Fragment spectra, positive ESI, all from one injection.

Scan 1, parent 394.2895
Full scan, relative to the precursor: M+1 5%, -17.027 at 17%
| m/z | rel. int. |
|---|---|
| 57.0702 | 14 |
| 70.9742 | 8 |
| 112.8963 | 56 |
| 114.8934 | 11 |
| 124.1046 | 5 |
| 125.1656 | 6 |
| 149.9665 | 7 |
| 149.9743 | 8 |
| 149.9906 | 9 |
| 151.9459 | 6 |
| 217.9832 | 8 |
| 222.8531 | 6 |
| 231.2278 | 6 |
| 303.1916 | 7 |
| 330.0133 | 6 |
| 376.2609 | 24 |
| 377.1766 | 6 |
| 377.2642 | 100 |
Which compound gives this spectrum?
Ion formula probably C21H37N4O3+. What was isolated is the M+1 isotope of that ion. Eluted at 202 s. Collision energy 35.

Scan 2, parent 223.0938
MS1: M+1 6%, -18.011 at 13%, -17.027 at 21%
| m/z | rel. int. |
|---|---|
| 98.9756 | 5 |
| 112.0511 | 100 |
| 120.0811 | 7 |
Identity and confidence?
The ion is C8H11N6O2+. This scan alone may not settle the call. (p = 0.96). Eluted at 203 s. Collision energy 35.
Assigned peaks: 112.0511 C4H6N3O+ (loss of C4H5N3O)

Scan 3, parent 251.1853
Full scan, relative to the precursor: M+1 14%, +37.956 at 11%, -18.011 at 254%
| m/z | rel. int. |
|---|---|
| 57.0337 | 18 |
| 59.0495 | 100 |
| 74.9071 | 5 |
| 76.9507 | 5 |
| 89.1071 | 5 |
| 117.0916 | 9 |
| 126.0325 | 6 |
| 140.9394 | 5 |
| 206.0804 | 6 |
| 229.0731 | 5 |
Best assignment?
[M+H]+ of C12H26O5; a weak lead is Tetrapropylene glycol, CC(O)COC(C)COC(C)COC(C)CO or something close to it. (p = 0.51). Eluted at 203 s. Collision energy 35.
Assigned peaks: 57.0337 C3H5O+ (loss of C9H22O4); 59.0495 C3H7O+ (loss of C9H20O4); 117.0916 C6H13O2+ (loss of C6H14O3)
Candidates for C12H26O5 [M+H]+, with the chance of each: Tetrapropylene glycol, CC(O)COC(C)COC(C)COC(C)CO, p=0.37; CC(O)COCC(C)OC(C)COCC(C)O, p=0.07; 1-[2-[2-(2-hydroxypropoxy)propoxy]propoxy]propan-2-ol, CC(O)COCC(C)OCC(C)OCC(C)O, p=0.06; 3-[3-[3-(3-hydroxypropoxy)propoxy]propoxy]propan-1-ol, OCCCOCCCOCCCOCCCO, p=0.04; none of these, p=0.46

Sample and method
Source: Vibrio cholerae
Mass spectrometer: Thermo Fusion Orbitrap
Material: bacterial cells
Method: hilic pos
Strain: N16961 background
Sample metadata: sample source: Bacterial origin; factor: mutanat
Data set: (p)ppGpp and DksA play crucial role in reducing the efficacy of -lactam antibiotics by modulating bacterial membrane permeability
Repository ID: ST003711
